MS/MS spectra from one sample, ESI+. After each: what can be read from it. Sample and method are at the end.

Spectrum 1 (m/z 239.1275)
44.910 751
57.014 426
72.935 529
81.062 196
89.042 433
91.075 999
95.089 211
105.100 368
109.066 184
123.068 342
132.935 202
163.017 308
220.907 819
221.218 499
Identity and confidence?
No annotation. RT = 2430 s

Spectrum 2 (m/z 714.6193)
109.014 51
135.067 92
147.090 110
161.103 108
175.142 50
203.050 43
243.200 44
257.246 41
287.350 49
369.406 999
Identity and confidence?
Tentative composition C49H80NO2+. RT = 2428 s

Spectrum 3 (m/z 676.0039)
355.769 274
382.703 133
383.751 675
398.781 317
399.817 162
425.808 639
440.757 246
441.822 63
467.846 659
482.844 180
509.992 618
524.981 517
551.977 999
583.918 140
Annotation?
Reads as inorganic or metal-containing ion. Estimated probability 0.65. RT = 2429 s

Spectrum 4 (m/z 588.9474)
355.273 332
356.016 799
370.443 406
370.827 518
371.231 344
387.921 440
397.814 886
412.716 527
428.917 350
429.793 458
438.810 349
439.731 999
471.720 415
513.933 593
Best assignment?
Reads as inorganic or metal-containing ion. Estimated probability 0.65. RT = 2430 s

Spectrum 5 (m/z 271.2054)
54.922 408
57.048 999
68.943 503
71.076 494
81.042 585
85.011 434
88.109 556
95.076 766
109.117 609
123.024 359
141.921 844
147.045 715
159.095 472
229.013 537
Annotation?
Not annotated. RT = 2429 s

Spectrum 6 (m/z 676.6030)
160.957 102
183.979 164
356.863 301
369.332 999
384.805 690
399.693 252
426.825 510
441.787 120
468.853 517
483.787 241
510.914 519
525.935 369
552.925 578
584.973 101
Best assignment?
Reads as inorganic or metal-containing ion. Estimated probability 0.65. RT = 2430 s

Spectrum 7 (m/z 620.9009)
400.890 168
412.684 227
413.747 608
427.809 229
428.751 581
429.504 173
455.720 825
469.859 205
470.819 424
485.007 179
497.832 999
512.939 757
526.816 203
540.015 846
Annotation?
Reads as inorganic or metal-containing ion. Estimated probability 0.65. RT = 2430 s

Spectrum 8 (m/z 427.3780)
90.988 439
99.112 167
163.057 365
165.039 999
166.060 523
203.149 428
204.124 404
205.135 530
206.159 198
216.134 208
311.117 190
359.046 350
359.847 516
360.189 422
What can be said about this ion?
Composition C26H51O4+; not identified further. This scan alone may not settle the call. Much of the strong signal is not assigned to this ion. RT = 2430 s

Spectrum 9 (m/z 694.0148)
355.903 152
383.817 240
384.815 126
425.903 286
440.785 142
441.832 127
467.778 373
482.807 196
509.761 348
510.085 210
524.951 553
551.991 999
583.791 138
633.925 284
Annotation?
Reads as inorganic or metal-containing ion. Estimated probability 0.65. RT = 2429 s

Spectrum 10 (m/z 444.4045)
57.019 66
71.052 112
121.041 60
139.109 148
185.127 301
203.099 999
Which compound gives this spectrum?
Composition C26H54NO4+; not identified further. This scan alone may not settle the call. Much of the strong signal is not assigned to this ion. RT = 2429 s

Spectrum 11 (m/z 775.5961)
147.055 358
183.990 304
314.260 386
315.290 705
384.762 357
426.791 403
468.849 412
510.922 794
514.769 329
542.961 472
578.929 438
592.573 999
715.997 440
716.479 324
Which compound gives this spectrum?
Tentative composition C42H84N2O8P+. Much of the strong signal is not assigned to this ion. RT = 2430 s

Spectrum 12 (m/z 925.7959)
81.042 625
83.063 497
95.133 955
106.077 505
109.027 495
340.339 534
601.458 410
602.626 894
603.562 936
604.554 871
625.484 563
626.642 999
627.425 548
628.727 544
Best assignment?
Tentative composition C58H105N2O6+. This ion alone may not settle the call. RT = 2429 s

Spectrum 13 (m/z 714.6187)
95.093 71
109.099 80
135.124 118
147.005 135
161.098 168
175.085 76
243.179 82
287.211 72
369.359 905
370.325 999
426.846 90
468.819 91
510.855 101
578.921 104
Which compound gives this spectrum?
Composition C49H80NO2+; not identified further. This scan alone may not settle the call. RT = 2429 s

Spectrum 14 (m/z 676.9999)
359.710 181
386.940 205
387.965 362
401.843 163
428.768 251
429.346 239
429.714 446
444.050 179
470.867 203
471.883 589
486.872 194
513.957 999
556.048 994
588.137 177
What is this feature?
Reads as inorganic or metal-containing ion. This scan alone may not settle the call. Estimated probability 0.78. RT = 2430 s

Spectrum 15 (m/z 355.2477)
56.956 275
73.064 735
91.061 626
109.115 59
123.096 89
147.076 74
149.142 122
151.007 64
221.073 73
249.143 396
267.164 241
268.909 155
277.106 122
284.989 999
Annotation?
Reads as siloxane background ion. This scan alone may not settle the call. Estimated probability 0.93. RT = 2429 s

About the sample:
Species: Homo sapiens
Acquired on: Orbitrap Eclipse
Method: MS/MS in quadrupole linear ion trap
Material: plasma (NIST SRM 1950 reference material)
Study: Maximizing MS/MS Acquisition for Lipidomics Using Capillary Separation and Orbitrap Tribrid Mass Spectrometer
Keywords: lipidomics, nanoLC, tribrid instrument
Accession: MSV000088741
